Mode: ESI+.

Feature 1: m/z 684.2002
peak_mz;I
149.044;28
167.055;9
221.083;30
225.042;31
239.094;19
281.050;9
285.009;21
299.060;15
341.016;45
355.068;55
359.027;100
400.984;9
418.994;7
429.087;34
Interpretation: Likely siloxane background ion. It comes off at 938 s.

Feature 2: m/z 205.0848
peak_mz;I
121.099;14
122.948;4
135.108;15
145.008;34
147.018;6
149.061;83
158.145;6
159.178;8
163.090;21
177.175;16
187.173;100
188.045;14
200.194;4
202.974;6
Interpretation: Ion formula probably C12H13O3+. This scan alone may not settle the call. Much of the strong signal is not assigned to this ion. It comes off at 961 s.

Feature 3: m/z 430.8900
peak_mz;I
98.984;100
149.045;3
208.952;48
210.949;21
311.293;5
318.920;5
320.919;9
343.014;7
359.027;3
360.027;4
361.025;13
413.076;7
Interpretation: Likely inorganic or metal-containing ion. It comes off at 967 s.

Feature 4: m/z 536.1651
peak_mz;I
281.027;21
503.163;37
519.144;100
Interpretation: Likely siloxane background ion. This scan alone may not settle the call. It comes off at 998 s.

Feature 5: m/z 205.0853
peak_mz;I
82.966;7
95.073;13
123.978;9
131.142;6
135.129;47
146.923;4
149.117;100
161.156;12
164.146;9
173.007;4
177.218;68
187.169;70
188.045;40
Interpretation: Composition C12H13O3+; not identified further. This scan alone may not settle the call. Much of the strong signal is not assigned to this ion. It comes off at 1024 s.

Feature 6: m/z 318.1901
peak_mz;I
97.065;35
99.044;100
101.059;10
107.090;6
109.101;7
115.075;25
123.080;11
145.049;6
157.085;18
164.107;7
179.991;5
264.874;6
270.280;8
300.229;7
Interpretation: Ion C15H28NO6+, likely [M+NH4]+ of C15H24O6; structure open. It comes off at 1037 s.
Annotated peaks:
97.065 = C6H9O+
99.044 = C5H7O2+
101.059 = C5H9O2+
109.101 = C8H13+
115.075 = C6H11O2+
123.080 = C8H11O+
145.049 = C6H9O4+
157.085 = C8H13O3+
164.107 = C10H14NO+

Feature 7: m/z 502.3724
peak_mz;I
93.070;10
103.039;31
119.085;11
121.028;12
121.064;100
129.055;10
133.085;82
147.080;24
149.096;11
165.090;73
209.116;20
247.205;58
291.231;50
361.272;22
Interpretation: [M+NH4]+ of C27H48O7; a weak lead is CCCCCCCCCc1ccc(OCCOCCOCCOCCOCCOCCO)cc1 or something close to it. Class: Benzene and substituted derivatives. It comes off at 1046 s.
Structure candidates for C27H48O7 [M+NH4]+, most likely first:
31% CCCCCCCCCc1ccc(OCCOCCOCCOCCOCCOCCO)cc1
29% CCCCCCC(C)(C)c1ccc(OCCOCCOCCOCCOCCOCCO)cc1
4% CCC(C)CCC(CC)c1ccc(OCCOCCOCCOCCOCCOCCO)cc1
36% other
Annotated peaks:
93.070 = C7H9+
103.039 = C4H7O3+
119.085 = C9H11+
121.028 = C7H5O2+
121.064 = C8H9O+
129.055 = C6H9O3+
147.080 = C10H11O+
149.096 = C10H13O+
165.090 = C10H13O2+
209.116 = C12H17O3+
247.205 = C17H27O+

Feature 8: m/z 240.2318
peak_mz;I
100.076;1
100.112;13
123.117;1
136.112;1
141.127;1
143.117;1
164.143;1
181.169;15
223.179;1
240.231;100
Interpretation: Ion formula probably C15H30NO+. It comes off at 1047 s.

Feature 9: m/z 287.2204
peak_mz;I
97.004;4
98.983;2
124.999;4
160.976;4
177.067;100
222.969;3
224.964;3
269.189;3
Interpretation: Composition C16H31O4+; not identified further. This scan alone may not settle the call. Much of the strong signal is not assigned to this ion. It comes off at 1053 s.

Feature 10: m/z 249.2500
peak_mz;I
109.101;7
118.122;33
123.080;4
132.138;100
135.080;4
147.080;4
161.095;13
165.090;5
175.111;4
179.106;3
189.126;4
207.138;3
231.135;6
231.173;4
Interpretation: No confident formula. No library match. It comes off at 1072 s.

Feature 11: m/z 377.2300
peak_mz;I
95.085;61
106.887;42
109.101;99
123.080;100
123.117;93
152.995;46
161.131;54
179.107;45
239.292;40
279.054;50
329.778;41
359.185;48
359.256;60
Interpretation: Ion formula probably C22H33O5+. The call may need more than this one scan. It comes off at 1073 s.
Annotated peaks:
95.085 = C7H11+
109.101 = C8H13+
123.080 = C8H11O+
123.117 = C9H15+
161.131 = C12H17+
179.107 = C11H15O2+

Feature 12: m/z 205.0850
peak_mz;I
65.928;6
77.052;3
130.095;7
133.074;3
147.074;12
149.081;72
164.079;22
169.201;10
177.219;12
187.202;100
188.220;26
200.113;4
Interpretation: Composition C12H13O3+; not identified further. This scan alone may not settle the call. Much of the strong signal is not assigned to this ion. It comes off at 1086 s.

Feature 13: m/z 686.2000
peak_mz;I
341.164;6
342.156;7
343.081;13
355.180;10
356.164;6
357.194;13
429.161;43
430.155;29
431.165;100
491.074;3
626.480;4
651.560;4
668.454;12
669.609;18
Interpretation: Likely siloxane background ion. This scan alone may not settle the call. It comes off at 1099 s.

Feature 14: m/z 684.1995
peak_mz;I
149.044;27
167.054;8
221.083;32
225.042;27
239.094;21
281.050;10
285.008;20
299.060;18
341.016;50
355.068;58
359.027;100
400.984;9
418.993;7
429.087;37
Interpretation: Likely siloxane background ion. It comes off at 1123 s.

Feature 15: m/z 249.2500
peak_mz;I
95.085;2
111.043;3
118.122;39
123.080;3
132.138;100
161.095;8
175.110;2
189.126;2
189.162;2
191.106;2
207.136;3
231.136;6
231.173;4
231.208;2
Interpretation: No confident formula. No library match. It comes off at 1131 s.

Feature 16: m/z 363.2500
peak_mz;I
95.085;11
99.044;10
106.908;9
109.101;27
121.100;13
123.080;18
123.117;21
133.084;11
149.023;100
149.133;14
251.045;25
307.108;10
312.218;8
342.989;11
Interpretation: [M+H]+ of C22H34O4; a weak lead is Diheptyl phthalate, CCCCCCCOC(=O)c1ccccc1C(=O)OCCCCCCC or something close to it. It comes off at 1133 s.
Annotated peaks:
95.085 = C7H11+
99.044 = C5H7O2+
109.101 = C8H13+
121.100 = C9H13+
123.080 = C8H11O+
123.117 = C9H15+
149.023 = C8H5O3+
149.133 = C11H17+

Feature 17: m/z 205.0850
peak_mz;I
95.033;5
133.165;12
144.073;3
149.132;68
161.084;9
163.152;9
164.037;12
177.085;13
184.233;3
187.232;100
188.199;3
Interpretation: Composition C12H13O3+; not identified further. This scan alone may not settle the call. Much of the strong signal is not assigned to this ion. It comes off at 1147 s.

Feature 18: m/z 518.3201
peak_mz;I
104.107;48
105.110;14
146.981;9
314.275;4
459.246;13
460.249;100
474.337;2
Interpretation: Ion formula probably C24H50NNaO7P+. Much of the strong signal is not assigned to this ion. It comes off at 1152 s.

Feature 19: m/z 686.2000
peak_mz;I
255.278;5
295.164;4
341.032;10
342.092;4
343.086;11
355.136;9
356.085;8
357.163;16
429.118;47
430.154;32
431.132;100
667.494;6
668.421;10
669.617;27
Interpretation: Likely siloxane background ion. This scan alone may not settle the call. It comes off at 1196 s.

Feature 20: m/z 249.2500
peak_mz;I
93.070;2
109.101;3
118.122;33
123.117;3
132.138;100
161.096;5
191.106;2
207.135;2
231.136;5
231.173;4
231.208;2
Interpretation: No confident formula. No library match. It comes off at 1211 s.

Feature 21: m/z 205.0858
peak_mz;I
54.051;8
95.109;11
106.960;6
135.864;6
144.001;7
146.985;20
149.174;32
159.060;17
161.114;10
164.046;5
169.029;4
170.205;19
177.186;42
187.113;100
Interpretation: Composition C12H13O3+; not identified further. This scan alone may not settle the call. Much of the strong signal is not assigned to this ion. It comes off at 1269 s.

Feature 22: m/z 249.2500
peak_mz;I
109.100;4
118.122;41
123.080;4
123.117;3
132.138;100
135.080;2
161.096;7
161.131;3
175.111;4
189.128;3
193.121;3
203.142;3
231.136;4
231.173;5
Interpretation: No confident formula. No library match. It comes off at 1291 s.

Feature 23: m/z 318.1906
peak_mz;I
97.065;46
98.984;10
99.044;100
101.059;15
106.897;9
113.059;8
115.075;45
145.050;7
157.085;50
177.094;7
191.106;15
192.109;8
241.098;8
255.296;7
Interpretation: Ion C15H28NO6+, likely [M+NH4]+ of C15H24O6; structure open. It comes off at 1325 s.
Annotated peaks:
97.065 = C6H9O+
99.044 = C5H7O2+
101.059 = C5H9O2+
113.059 = C6H9O2+
115.075 = C6H11O2+
145.050 = C6H9O4+
157.085 = C8H13O3+
191.106 = C12H15O2+

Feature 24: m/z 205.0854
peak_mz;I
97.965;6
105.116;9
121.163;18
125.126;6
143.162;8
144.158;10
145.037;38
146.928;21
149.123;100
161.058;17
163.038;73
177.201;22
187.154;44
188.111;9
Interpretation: Composition C12H13O3+; not identified further. This scan alone may not settle the call. Much of the strong signal is not assigned to this ion. It comes off at 1331 s.

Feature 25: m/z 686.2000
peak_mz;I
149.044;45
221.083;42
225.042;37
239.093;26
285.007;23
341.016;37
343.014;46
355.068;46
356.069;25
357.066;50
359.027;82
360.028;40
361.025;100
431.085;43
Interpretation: Likely siloxane background ion. It comes off at 1342 s.

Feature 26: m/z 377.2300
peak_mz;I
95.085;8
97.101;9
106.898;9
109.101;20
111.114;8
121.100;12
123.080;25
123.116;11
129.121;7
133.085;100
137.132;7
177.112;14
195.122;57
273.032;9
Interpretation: Ion formula probably C22H33O5+. The call may need more than this one scan. It comes off at 1343 s.
Annotated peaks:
95.085 = C7H11+
97.101 = C7H13+
109.101 = C8H13+
121.100 = C9H13+
123.080 = C8H11O+
123.116 = C9H15+
137.132 = C10H17+
195.122 = C8H19O5+

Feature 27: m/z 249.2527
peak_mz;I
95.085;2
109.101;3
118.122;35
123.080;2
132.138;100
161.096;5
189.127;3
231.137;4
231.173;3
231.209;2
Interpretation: Small ions: 132.138 C7H18NO+, 118.122 C6H16NO+. No confident formula. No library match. It comes off at 1352 s.

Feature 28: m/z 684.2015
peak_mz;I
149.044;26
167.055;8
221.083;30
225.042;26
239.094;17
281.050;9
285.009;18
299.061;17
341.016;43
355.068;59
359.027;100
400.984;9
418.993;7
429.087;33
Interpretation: Likely siloxane background ion. It comes off at 1368 s.

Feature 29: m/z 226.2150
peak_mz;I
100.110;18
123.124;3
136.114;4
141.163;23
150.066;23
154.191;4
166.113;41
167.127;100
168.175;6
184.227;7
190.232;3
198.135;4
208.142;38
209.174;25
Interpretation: Small ions: 168.175 C11H22N+, 141.163 C10H21+. No confident formula. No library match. It comes off at 1397 s.

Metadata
Sample origin: Homo sapiens
Instrument: LTQ Orbitrap Velos
Time: 36 h
Method: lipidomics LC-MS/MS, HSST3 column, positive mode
Treatment: icMERS-CoV infection
Material: primary lung fibroblasts
Project: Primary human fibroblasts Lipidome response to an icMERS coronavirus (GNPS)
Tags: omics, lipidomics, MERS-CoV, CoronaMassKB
